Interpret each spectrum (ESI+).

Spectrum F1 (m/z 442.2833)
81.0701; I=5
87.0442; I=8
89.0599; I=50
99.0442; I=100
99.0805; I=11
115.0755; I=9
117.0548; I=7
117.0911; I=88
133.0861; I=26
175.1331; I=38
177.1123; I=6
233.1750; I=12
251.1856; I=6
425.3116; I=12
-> Low-mass fragments fit 133.0861 C6H13O3+, 117.0911 C6H13O2+, 117.0548 C5H9O3+, 115.0755 C6H11O2+, 99.0805 C6H11O+, 99.0442 C5H7O2+, 89.0599 C4H9O2+, 87.0442 C4H7O2+, 81.0701 C6H9+. Commonly read as 133.0861 (polyethylene glycol unit), 89.0599 (polyethylene glycol unit), though other structures fit. Candidate ion formulas, none certain: C20H44NO7S+ 0.14. Retention 7.1 min.

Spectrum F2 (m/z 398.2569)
81.0701; I=6 = C6H9+
87.0442; I=6 = C4H7O2+
89.0598; I=43 = C4H9O2+
99.0442; I=100 = C5H7O2+
99.0805; I=8 = C6H11O+
100.0475; I=3
117.0547; I=5 = C5H9O3+
123.0805; I=5 = C8H11O+
133.0860; I=24 = C6H13O3+
177.1124; I=5 = C8H17O4+
273.1852; I=3
291.1956; I=10
345.1713; I=3
363.1809; I=4
-> Tentative composition C18H40NO6S+. This ion alone may not settle the call. Retention 7.1 min.

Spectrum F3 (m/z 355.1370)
120.0446; I=19
146.0239; I=16
155.0706; I=3 = C8H11O3+
169.0475; I=9 = C6H10NaO4+ loss of C9H14O4
173.0809; I=4 = C8H13O4+ loss of C7H11NaO4
183.0631; I=16 = C7H12NaO4+ loss of C8H12O4
187.0969; I=7 = C9H15O4+ loss of C6H9NaO4
195.0634; I=3 = C8H12NaO4+ loss of C7H12O4
209.0791; I=5 = C9H14NaO4+ loss of C6H10O4
239.0822; I=7
283.0718; I=10
320.1570; I=4
338.1677; I=4
355.1367; I=100 = precursor
-> Likely formula C15H24O8 ([M+Na]+, ion C15H24NaO8+). This ion alone may not settle the call. Retention 7.0 min.

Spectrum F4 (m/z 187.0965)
83.0494; I=16 = C5H7O+ loss of C4H8O3
89.0235; I=6 = C3H5O3+ loss of C6H10O
99.0806; I=8 = C6H11O+ loss of C3H4O3
101.0598; I=8 = C5H9O2+ loss of C4H6O2
103.0391; I=5 = C4H7O3+ loss of C5H8O
111.0442; I=31 = C6H7O2+ loss of C3H8O2
115.0755; I=9 = C6H11O2+ loss of C3H4O2
127.0755; I=9 = C7H11O2+ loss of C2H4O2
129.0547; I=16
143.0704; I=3
145.1011; I=4
155.0705; I=100 = C8H11O3+ loss of CH4O
159.1174; I=3
187.0969; I=63 = precursor
-> Likely formula C9H14O4 ([M+H]+, ion C9H15O4+). Retention 7.1 min.

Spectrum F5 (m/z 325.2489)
93.0700; I=33 = C7H9+
121.1013; I=45 = C9H13+
133.1014; I=39 = C10H13+ loss of C8H20N2O3
145.1015; I=35 = C11H13+ loss of C7H20N2O3
147.1171; I=40 = C11H15+ loss of C7H18N2O3
161.0961; I=40 = C11H13O+ loss of C7H20N2O2
175.1120; I=41 = C12H15O+ loss of C6H18N2O2
255.1747; I=63
262.1524; I=80
272.2010; I=51 = C18H26NO+ loss of 2 H2O + NH3
273.1853; I=100
290.2119; I=78 = C18H28NO2+ loss of H2O + NH3
308.1578; I=93
325.2443; I=33
-> Likely formula C18H32N2O3 ([M+H]+, ion C18H33N2O3+). A better scan would help confirm this. Retention 7.0 min.

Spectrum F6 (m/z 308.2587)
101.0599; I=41 = C5H9O2+
104.0707; I=40 = C4H10NO2+
111.0442; I=54 = C6H7O2+ loss of C13H27N
116.0707; I=30 = C5H10NO2+ loss of C14H24
129.0547; I=91
147.0653; I=94
170.1176; I=27 = C9H16NO2+ loss of C10H18
172.1333; I=25 = C9H18NO2+ loss of C10H16
238.1805; I=30 = C14H24NO2+ loss of C5H10
240.1960; I=75 = C14H26NO2+ loss of C5H8
273.1487; I=17
290.1793; I=20
291.1600; I=19
308.2592; I=100 = precursor
-> Composition C19H34NO2+; not identified further. A better scan would help confirm this. Retention 6.9 min.

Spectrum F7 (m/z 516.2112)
83.0493; I=4 = C5H7O+
101.0598; I=17 = C5H9O2+
111.0441; I=42 = C6H7O2+
129.0547; I=53
147.0653; I=34 = C6H11O4+
183.1017; I=14 = C10H15O3+
201.1123; I=100 = C10H17O4+
219.1227; I=3
291.1807; I=2
311.1493; I=4
329.1598; I=31 = C16H25O7+ loss of C4H13NO5S
347.1703; I=10 = C16H27O8+ loss of C4H11NO4S
401.2174; I=20
419.2279; I=5 = C20H35O9+ loss of H3NO3S
-> Likely formula C20H34O12S ([M+NH4]+, ion C20H38NO12S+). Retention 6.9 min.

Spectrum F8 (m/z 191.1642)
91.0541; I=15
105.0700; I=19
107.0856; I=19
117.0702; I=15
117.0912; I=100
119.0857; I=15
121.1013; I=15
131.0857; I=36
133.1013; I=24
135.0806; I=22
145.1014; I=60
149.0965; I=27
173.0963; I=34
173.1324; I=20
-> Likely formula C10H22O3 ([M+H]+, ion C10H23O3+). Retention 6.9 min.

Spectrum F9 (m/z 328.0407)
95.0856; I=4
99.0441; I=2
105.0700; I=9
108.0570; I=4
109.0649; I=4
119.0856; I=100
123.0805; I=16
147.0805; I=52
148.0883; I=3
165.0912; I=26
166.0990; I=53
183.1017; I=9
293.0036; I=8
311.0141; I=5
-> Low-mass fragments fit 123.0805 C8H11O+, 119.0856 C9H11+, 105.0700 C8H9+. Candidate ion formulas, none certain: C14H15ClNO4S+ 0.44. Retention 7.0 min.

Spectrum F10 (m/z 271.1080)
81.0702; I=9 = C6H9+ loss of C9H6N2O3
101.0599; I=8 = C5H9O2+ loss of C10H6N2O
106.0653; I=78 = C7H8N+ loss of C8H7NO3
107.0492; I=22 = C7H7O+ loss of C8H8N2O2
107.0856; I=14 = C8H11+ loss of C7H4N2O3
109.1014; I=8
111.0441; I=11 = C6H7O2+ loss of C9H8N2O
129.0549; I=10
132.0445; I=14 = C8H6NO+ loss of C7H9NO2
133.1014; I=9
134.0602; I=100 = C8H8NO+ loss of C7H7NO2
150.0552; I=78 = C8H8NO2+ loss of C7H7NO
153.0914; I=10
201.1123; I=8
-> Tentatively [4-[(4-formamidophenyl)methyl]phenyl]carbamic acid, O=CNc1ccc(Cc2ccc(NC(=O)O)cc2)cc1 or a related isomer (C15H14N2O3, [M+H]+). Retention 7.1 min.
Chance of each structure for C15H14N2O3 [M+H]+: 0.29 [4-[(4-formamidophenyl)methyl]phenyl]carbamic acid, O=CNc1ccc(Cc2ccc(NC(=O)O)cc2)cc1 | 0.71 not listed

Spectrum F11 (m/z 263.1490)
101.0234; I=100 = C4H5O3+ loss of C8H18O3
107.0857; I=51 = C8H11+ loss of C4H12O6
119.0855; I=68 = C9H11+ loss of C3H12O6
145.1010; I=58 = C11H13+ loss of CH10O6
157.1014; I=68
159.0655; I=68 = C7H11O4+ loss of C5H12O2
159.1166; I=54
161.0963; I=56 = C11H13O+ loss of CH10O5
173.0811; I=66 = C8H13O4+ loss of C4H10O2
175.1120; I=56
203.1071; I=52
217.1228; I=93
245.1154; I=85
245.1550; I=69
-> Likely formula C12H22O6 ([M+H]+, ion C12H23O6+). A better scan would help confirm this. Retention 6.8 min.

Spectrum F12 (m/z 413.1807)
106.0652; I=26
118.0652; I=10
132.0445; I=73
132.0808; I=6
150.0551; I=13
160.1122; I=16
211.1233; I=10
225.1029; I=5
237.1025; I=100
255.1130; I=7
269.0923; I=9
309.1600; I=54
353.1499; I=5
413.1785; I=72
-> Low-mass fragments fit 160.1122 C11H14N+, 132.0808 C9H10N+, 118.0652 C8H8N+, 106.0652 C7H8N+. Retention 6.8 min.

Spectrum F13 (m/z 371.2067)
79.0545; I=4 = C6H7+
81.0702; I=10 = C6H9+
83.0493; I=4 = C5H7O+
93.0700; I=4
101.0598; I=5 = C5H9O2+
107.0856; I=9 = C8H11+
109.1013; I=29 = C8H13+
111.0442; I=10 = C6H7O2+
125.0963; I=5 = C8H13O+
129.0547; I=7
135.0805; I=5 = C9H11O+
153.0912; I=100 = C9H13O2+
201.1123; I=4 = C10H17O4+ loss of C9H14O3
336.1522; I=4
-> Likely formula C19H30O7 ([M+H]+, ion C19H31O7+). Retention 6.8 min.

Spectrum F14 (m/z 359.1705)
83.0494; I=10 = C5H7O+
83.0857; I=3
99.0441; I=2
99.0805; I=2
111.0442; I=18 = C6H7O2+
113.0598; I=3
115.0754; I=4
127.0754; I=6 = C7H11O2+
129.0547; I=6
143.0704; I=3
155.0704; I=100 = C8H11O3+
187.0967; I=47 = C9H15O4+ loss of C8H12O4
256.2273; I=3
359.1713; I=27 = precursor
-> Tentative composition C17H27O8+. Retention 7.0 min.

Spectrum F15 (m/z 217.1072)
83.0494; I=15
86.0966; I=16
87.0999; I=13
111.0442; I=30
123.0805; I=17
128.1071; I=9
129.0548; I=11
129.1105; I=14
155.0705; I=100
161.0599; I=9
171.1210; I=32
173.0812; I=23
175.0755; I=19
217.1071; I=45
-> Low-mass fragments fit 173.0812 C8H13O4+, 155.0705 C8H11O3+, 123.0805 C8H11O+, 111.0442 C6H7O2+, 86.0966 C5H12N+, 83.0494 C5H7O+. Commonly read as 86.0966 (leucine or isoleucine immonium), though other structures fit. Retention 7.1 min.

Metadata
Source given for the study: environmental samples
MS platform: Q Exactive
Study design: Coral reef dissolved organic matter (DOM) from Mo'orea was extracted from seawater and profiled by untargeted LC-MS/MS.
Setting: coral reef, Mo'orea
Material: seawater DOM (PPL extract)
Method: Q Exactive LC-MS/MS, PPL extract
Project: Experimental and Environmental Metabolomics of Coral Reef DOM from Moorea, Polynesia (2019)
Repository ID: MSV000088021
